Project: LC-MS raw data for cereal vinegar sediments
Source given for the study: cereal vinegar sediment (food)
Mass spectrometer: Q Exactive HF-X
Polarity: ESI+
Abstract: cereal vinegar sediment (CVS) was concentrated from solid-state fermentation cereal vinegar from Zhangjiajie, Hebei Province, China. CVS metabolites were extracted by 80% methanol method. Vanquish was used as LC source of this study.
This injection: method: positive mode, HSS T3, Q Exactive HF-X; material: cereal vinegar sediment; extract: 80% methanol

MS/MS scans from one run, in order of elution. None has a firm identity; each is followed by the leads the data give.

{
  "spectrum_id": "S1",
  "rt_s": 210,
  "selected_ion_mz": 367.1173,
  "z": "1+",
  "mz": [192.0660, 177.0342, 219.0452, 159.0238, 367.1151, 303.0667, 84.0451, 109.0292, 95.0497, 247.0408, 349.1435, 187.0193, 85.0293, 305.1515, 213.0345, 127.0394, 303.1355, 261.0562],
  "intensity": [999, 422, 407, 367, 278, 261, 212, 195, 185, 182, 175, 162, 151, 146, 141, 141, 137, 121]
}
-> Small ions: 127.0394 C6H7O3+, 109.0292 C6H5O2+, 95.0497 C6H7O+, 85.0293 C4H5O2+, 84.0451 C4H6NO+. Commonly read as 84.0451 (glutamate or glutamine fragment), though other structures fit.

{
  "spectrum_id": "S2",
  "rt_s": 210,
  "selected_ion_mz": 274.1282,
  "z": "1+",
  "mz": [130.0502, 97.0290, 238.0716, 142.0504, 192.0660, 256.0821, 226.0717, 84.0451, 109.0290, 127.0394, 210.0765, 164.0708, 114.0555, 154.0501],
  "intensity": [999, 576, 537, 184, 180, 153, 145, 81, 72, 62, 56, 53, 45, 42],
  "annotation": ["C5H8NO3+", "C5H5O2+", "", "C6H8NO3+", "C10H10NO3+", "", "C10H12NO5+", "C4H6NO+", "C6H5O2+", "C6H7O3+", "C10H12NO4+", "C9H10NO2+", "C5H8NO2+", "C7H8NO3+"]
}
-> Tentative composition C12H20NO6+. Confidence 0.90.

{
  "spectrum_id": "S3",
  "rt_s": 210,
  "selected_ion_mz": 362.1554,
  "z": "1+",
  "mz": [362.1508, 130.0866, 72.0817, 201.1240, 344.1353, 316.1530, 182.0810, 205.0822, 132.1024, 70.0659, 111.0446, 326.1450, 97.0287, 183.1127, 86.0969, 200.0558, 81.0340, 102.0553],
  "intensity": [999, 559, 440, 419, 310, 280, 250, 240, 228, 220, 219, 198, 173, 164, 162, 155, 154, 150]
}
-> Ranked ion formulas (unconfirmed): C14H24N3O8+ (score 0.89, explains 72%). Top candidate: [M+H]+ of C14H23N3O8. Under C14H24N3O8+: main product ions: 316.1530 C13H22N3O6+, 205.0822 C7H13N2O5+, 201.1240 C9H17N2O3+, 200.0558 C8H10NO5+, 183.1127 C9H15N2O2+, 182.0810 C9H12NO3+, 132.1024 C6H14NO2+, 130.0866 C6H12NO2+, 111.0446 C6H7O2+, 102.0553 C4H8NO2+, 97.0287 C5H5O2+, 86.0969 C5H12N+, 81.0340 C5H5O+, 72.0817 C4H10N+, 70.0659 C4H8N+.

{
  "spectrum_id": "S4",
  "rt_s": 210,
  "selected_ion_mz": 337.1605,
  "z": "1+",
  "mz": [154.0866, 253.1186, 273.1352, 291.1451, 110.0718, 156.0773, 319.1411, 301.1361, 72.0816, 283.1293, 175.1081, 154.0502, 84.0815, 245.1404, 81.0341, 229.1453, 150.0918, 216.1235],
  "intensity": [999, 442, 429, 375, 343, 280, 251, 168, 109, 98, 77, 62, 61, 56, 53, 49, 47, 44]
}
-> Ion C13H25N2O8+, likely [M+H]+ of C13H24N2O8; structure open.

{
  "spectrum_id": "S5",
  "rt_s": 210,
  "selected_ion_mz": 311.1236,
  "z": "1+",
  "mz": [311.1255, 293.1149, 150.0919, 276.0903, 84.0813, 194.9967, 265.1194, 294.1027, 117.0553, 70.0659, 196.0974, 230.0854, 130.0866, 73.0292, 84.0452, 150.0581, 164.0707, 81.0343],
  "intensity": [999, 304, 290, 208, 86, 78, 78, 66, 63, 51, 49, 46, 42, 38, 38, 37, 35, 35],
  "annotation": ["C14H19N2O6+ (precursor)", "C14H17N2O5+", "C9H12NO+", "", "C5H10N+", "", "C13H17N2O4+", "", "C5H9O3+", "C4H8N+", "C10H14NO3+", "", "C6H12NO2+", "C3H5O2+", "C4H6NO+", "", "C9H10NO2+", "C5H5O+"]
}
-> Ion C14H19N2O6+, likely [M+H]+ of C14H18N2O6; structure open. Confidence 0.84.

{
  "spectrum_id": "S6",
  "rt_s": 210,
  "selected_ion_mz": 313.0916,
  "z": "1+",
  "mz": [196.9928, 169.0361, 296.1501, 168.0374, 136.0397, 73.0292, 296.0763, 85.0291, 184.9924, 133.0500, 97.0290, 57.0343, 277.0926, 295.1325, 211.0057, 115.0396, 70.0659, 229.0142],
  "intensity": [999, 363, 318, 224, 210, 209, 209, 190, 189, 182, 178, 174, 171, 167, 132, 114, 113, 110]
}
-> Small ions: 115.0396 C5H7O3+, 97.0290 C5H5O2+, 85.0291 C4H5O2+, 73.0292 C3H5O2+, 70.0659 C4H8N+, 57.0343 C3H5O+.

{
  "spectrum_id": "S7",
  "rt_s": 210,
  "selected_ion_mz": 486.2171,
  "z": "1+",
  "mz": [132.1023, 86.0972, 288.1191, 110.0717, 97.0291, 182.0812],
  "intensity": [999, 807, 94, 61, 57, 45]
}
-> Small ions: 132.1023 C6H14NO2+, 110.0717 C5H8N3+, 97.0291 C5H5O2+, 86.0972 C5H12N+. Commonly read as 86.0972 (leucine or isoleucine immonium), though other structures fit. Ranked ion formulas (unconfirmed): C24H32N5O4S+ (score 0.14, explains 84%).

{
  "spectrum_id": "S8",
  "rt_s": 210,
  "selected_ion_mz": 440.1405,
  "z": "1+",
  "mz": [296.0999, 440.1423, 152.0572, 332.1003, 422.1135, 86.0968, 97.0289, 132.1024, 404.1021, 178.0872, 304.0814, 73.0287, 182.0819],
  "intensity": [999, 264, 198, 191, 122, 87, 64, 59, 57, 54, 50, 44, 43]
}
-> Small ions: 132.1024 C6H14NO2+, 97.0289 C5H5O2+, 86.0968 C5H12N+.

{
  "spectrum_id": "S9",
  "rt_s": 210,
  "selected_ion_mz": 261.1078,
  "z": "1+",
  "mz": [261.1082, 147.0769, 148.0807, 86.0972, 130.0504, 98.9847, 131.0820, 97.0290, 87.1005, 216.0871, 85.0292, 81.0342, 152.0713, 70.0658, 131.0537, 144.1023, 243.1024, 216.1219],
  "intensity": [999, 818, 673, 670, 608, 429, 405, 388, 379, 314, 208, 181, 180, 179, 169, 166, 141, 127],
  "annotation": ["C10H17N2O6+ (precursor)", "C5H11N2O3+", "", "C5H12N+", "C5H8NO3+", "", "C5H11N2O2+", "C5H5O2+", "", "C9H14NO5+", "C4H5O2+", "C5H5O+", "C8H10NO2+", "C4H8N+", "", "C7H14NO2+", "", ""]
}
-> Ion C10H17N2O6+, likely [M+H]+ of C10H16N2O6; structure open. Class: Carboxylic acids and derivatives. Confidence 0.72.
Ranked candidates for C10H16N2O6 [M+H]+: 5-amino-2-(4-carboxybutanoylamino)-5-oxopentanoic acid, NC(=O)CCC(NC(=O)CCCC(=O)O)C(=O)O (in silico) 11%; other 89%

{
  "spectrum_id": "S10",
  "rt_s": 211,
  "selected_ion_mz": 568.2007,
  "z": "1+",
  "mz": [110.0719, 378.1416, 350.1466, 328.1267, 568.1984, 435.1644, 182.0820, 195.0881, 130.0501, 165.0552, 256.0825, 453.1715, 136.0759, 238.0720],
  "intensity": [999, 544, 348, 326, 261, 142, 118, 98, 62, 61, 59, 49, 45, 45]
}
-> Small ions: 130.0501 C5H8NO3+, 110.0719 C5H8N3+. Commonly read as 110.0719 (histidine immonium), though other structures fit. Ranked ion formulas (unconfirmed): C20H35N5O12P+ (score 0.08, explains 97%).

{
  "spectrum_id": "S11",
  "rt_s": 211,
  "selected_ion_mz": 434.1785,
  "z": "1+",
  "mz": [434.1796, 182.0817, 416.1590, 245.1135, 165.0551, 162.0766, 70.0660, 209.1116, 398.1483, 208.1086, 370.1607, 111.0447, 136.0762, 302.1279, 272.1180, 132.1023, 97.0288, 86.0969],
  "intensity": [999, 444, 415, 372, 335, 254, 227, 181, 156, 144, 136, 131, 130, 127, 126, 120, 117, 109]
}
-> Small ions: 136.0762 C8H10NO+, 132.1023 C6H14NO2+, 111.0447 C6H7O2+, 97.0288 C5H5O2+, 86.0969 C5H12N+, 70.0660 C4H8N+. Commonly read as 136.0762 (tyrosine immonium), 86.0969 (leucine or isoleucine immonium), 70.0660 (proline immonium), though other structures fit.

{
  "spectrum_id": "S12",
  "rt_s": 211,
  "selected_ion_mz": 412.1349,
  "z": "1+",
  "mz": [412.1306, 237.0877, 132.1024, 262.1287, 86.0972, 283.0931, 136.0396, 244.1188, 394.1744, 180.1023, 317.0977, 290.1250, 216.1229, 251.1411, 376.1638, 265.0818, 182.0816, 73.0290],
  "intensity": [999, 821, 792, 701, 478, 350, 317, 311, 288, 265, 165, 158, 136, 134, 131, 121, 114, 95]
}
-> Losses from the precursor: C5H7NO3 to 283.0931. Small ions: 132.1024 C6H14NO2+, 86.0972 C5H12N+, 73.0290 C3H5O2+. Commonly read as 86.0972 (leucine or isoleucine immonium), though other structures fit.

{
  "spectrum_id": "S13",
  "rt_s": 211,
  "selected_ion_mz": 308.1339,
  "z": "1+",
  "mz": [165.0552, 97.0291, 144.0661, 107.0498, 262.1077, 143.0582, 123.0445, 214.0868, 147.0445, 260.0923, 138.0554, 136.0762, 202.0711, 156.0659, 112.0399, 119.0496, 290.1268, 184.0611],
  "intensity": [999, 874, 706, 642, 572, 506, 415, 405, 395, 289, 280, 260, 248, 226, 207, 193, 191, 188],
  "annotation": ["C9H9O3+", "C5H5O2+", "C6H10NO3+", "C7H7O+", "", "", "C7H7O2+", "", "C9H7O2+", "", "C7H8NO2+", "C8H10NO+", "C8H12NO5+", "C7H10NO3+", "C5H6NO2+", "C8H7O+", "", ""]
}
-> Ion C12H22NO8+, likely [M+H]+ of C12H21NO8; structure open. Confidence 0.79.

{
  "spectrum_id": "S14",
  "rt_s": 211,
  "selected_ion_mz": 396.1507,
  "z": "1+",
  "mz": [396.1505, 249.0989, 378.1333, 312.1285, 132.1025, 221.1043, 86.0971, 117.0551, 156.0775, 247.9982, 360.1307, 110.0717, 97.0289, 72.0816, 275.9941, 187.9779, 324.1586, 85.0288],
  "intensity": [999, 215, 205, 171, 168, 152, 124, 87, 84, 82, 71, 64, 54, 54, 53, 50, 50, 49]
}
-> Losses from the precursor: 2 H2O to 360.1307. Small ions: 156.0775 C6H10N3O2+, 132.1025 C6H14NO2+, 117.0551 C5H9O3+, 110.0717 C5H8N3+, 97.0289 C5H5O2+, 86.0971 C5H12N+, 85.0288 C4H5O2+, 72.0816 C4H10N+. Commonly read as 110.0717 (histidine immonium), 86.0971 (leucine or isoleucine immonium), though other structures fit.

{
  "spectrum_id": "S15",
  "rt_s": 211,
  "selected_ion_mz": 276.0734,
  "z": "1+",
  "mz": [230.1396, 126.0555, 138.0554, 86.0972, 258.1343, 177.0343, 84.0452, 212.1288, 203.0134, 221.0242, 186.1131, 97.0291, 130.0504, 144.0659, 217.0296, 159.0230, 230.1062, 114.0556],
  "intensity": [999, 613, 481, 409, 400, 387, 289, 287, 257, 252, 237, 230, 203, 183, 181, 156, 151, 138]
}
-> Small ions: 144.0659 C6H10NO3+, 138.0554 C7H8NO2+, 130.0504 C5H8NO3+, 126.0555 C6H8NO2+, 114.0556 C5H8NO2+, 97.0291 C5H5O2+, 86.0972 C5H12N+, 84.0452 C4H6NO+. Commonly read as 86.0972 (leucine or isoleucine immonium), 84.0452 (glutamate or glutamine fragment), though other structures fit.

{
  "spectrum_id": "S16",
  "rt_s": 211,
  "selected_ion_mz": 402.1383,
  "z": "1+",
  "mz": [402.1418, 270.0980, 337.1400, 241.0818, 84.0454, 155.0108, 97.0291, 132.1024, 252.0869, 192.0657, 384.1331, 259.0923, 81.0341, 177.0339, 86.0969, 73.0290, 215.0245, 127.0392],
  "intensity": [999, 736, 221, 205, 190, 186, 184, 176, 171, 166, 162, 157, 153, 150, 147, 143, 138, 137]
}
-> Losses from the precursor: C5H8O4 to 270.0980. Small ions: 132.1024 C6H14NO2+, 127.0392 C6H7O3+, 97.0291 C5H5O2+, 86.0969 C5H12N+, 81.0341 C5H5O+, 73.0290 C3H5O2+. Commonly read as 86.0969 (leucine or isoleucine immonium), though other structures fit.

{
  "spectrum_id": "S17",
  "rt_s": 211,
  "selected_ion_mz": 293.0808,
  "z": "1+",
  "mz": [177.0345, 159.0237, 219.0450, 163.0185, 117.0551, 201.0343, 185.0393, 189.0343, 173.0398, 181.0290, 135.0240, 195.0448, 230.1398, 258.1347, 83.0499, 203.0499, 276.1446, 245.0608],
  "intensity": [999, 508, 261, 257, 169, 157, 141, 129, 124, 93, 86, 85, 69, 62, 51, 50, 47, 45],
  "annotation": ["", "", "", "", "", "", "", "", "", "", "", "C13H7O2+", "", "", "", "", "", "C17H9O2+"]
}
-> Tentative composition C18H13O4+. Confidence 0.87.

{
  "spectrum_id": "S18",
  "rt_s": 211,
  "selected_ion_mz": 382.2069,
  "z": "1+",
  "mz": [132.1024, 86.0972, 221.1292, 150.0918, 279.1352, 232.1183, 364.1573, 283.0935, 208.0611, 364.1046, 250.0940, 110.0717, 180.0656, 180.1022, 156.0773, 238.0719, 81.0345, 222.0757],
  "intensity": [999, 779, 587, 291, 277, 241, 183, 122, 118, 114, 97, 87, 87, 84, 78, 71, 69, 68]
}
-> Small ions: 156.0773 C6H10N3O2+, 150.0918 C9H12NO+, 132.1024 C6H14NO2+, 110.0717 C5H8N3+, 86.0972 C5H12N+, 81.0345 C5H5O+. Commonly read as 86.0972 (leucine or isoleucine immonium), though other structures fit.

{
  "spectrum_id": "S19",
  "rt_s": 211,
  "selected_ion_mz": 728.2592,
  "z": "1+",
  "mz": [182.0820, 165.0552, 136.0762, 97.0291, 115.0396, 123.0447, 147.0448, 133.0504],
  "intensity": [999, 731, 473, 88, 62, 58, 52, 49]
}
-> Small ions: 136.0762 C8H10NO+, 123.0447 C7H7O2+, 115.0396 C5H7O3+, 97.0291 C5H5O2+. Commonly read as 136.0762 (tyrosine immonium), though other structures fit.

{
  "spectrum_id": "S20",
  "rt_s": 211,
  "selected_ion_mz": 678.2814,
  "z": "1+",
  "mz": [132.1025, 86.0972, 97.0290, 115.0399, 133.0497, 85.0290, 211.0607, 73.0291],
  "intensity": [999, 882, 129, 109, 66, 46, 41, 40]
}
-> Small ions: 132.1025 C6H14NO2+, 115.0399 C5H7O3+, 97.0290 C5H5O2+, 86.0972 C5H12N+. Commonly read as 86.0972 (leucine or isoleucine immonium), though other structures fit.

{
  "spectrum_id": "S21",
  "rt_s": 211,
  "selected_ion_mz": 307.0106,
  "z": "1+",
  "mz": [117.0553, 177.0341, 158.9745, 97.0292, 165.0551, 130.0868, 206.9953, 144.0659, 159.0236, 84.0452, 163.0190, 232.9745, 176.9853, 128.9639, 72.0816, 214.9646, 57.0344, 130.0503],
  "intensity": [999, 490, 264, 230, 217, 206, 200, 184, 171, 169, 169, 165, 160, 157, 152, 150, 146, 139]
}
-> Small ions: 117.0553 C5H9O3+, 97.0292 C5H5O2+, 84.0452 C4H6NO+, 72.0816 C4H10N+, 57.0344 C3H5O+. Commonly read as 84.0452 (glutamate or glutamine fragment), though other structures fit.

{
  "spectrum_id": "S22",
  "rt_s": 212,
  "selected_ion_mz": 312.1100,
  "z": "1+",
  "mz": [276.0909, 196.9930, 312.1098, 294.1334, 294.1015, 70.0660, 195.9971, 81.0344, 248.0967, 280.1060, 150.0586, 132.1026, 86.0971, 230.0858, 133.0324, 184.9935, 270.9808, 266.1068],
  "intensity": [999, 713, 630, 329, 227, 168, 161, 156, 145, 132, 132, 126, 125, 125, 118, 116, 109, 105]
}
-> Tentative composition C14H18NO7+.

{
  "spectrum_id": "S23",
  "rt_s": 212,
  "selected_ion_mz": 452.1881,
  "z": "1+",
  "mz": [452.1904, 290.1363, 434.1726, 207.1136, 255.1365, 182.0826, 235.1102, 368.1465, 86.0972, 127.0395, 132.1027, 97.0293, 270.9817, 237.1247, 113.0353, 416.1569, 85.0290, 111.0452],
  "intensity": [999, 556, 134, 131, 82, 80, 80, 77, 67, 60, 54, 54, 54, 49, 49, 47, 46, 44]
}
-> Losses from the precursor: C6H10O5 to 290.1363. Small ions: 132.1027 C6H14NO2+, 127.0395 C6H7O3+, 113.0353 C4H5N2O2+, 111.0452 C6H7O2+, 97.0293 C5H5O2+, 86.0972 C5H12N+, 85.0290 C4H5O2+.

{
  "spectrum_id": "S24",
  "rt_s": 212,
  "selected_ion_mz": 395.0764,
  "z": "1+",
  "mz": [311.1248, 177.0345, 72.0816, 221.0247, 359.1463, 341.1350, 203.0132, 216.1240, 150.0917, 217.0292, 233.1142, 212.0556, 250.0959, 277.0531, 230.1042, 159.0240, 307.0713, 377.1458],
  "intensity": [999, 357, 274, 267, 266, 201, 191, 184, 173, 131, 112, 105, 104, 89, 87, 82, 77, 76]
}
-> Small ions: 150.0917 C9H12NO+, 72.0816 C4H10N+.

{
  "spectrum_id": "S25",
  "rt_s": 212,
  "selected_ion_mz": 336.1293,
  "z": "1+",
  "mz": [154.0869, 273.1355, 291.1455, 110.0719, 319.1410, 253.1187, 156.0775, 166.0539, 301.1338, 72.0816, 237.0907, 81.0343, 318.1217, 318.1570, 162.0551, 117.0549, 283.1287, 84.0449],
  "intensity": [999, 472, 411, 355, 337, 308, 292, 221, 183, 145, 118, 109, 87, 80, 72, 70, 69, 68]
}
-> Small ions: 156.0775 C6H10N3O2+, 154.0869 C8H12NO2+, 117.0549 C5H9O3+, 110.0719 C5H8N3+, 84.0449 C4H6NO+, 81.0343 C5H5O+, 72.0816 C4H10N+. Commonly read as 110.0719 (histidine immonium), though other structures fit.
